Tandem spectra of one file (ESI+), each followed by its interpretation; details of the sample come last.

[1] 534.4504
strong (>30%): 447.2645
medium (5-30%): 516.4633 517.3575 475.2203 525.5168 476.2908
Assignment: Ion formula probably C33H60NO4+. A better scan would help confirm this. Some main peaks are unassigned, so the spectrum may be mixed. tR 15.4 min.

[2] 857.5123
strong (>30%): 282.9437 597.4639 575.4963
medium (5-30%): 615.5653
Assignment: Ion formula probably C43H79NaO13P+. A better scan would help confirm this. Confidence 0.79. tR 15.2 min.

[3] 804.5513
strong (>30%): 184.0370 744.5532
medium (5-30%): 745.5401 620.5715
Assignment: Probably PC 38:7, C46H78NO8P, as [M+H]+. A better scan would help confirm this. Confidence 0.85. tR 16.2 min.

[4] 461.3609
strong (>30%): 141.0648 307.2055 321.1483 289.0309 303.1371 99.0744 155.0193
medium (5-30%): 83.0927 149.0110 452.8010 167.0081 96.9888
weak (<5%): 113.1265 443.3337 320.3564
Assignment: The ion is C29H49O4+. A better scan would help confirm this. Some main peaks are unassigned, so the spectrum may be mixed. tR 15.7 min.

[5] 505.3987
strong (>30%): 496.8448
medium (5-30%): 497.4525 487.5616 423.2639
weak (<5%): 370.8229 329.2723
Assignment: Ion formula probably C30H53N2O4+. A better scan would help confirm this. Some main peaks are unassigned, so the spectrum may be mixed. tR 15.3 min.

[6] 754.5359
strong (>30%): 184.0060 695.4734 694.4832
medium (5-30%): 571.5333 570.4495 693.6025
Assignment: Ion formula probably C42H77NO8P+. Another ion of the same compound would help confirm this. tR 16.6 min.

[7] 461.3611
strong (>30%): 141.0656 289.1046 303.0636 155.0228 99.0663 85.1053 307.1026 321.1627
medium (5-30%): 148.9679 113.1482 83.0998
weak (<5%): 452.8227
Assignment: Ion formula probably C29H49O4+. A better scan would help confirm this. Some main peaks are unassigned, so the spectrum may be mixed. tR 16.2 min.

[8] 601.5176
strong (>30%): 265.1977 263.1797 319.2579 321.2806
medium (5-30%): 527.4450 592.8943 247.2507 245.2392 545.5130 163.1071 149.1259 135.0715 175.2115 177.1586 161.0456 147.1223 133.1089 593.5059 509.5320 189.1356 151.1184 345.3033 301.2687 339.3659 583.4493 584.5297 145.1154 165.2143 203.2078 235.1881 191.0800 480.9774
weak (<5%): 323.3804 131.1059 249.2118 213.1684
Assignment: Ion formula probably C39H69O4+. A better scan would help confirm this. tR 15.5 min.

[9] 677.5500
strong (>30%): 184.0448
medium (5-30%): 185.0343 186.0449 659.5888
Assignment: Likely inorganic or metal-containing ion. A better scan would help confirm this. Confidence 0.78. tR 15.8 min.

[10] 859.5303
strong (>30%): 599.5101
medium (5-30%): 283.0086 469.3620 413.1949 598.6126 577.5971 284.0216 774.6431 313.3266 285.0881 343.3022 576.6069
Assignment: Peaks explained: 285.0881 C13H18O5P+, 283.0086 C11H7O9+. Ion formula probably C45H80O13P+. tR 15.1 min.

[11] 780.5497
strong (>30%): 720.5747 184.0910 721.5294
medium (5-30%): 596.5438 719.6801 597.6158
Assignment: Ion formula probably C44H79NO8P+. tR 16.9 min.

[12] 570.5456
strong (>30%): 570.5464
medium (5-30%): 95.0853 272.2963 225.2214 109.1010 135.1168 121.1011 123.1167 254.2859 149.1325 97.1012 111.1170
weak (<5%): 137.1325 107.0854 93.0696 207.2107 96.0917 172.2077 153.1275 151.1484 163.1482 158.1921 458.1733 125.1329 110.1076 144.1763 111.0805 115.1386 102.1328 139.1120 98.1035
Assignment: Small ions: 135.1168 C10H15+, 123.1167 C9H15+, 121.1011 C9H13+, 109.1010 C8H13+, 95.0853 C7H11+. tR 15.6 min.

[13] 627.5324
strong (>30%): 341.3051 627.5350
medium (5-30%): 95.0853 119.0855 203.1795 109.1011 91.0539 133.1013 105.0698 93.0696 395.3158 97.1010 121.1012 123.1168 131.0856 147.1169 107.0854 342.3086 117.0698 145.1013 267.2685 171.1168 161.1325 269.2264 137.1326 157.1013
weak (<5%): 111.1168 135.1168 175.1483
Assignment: Peaks explained: 341.3051 C21H41O3+, 203.1795 C15H23+, 119.0855 C9H11+, 95.0853 C7H11+. Ion formula probably C41H71O4+. tR 17.0 min.

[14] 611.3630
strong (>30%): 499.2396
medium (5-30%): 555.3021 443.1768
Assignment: Neutral losses: C4H8 to 555.3021. Fragments: 555.3021 C36H44O3P+, 499.2396 C32H36O3P+. Ion formula probably C40H52O3P+. Confidence 0.66. tR 16.3 min.
Ranked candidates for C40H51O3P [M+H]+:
- CC(C)(C)c1ccc(OP(Oc2ccc(-c3ccccc3)cc2)Oc2ccc(C(C)(C)C)cc2C(C)(C)C)c(C(C)(C)C)c1 (in silico): 0.10
- not listed: 0.90

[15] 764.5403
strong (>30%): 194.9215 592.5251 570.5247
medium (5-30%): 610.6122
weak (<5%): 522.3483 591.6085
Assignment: Ion formula probably C40H79NO10P+. tR 16.1 min.

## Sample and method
Sample origin: Homo sapiens
Acquired on: LTQ Velos ETD
Material: blood plasma
Clinical group: undiagnosed disease network participant (proband or relative)
Method: LC-MS/MS lipidomics positive mode
Data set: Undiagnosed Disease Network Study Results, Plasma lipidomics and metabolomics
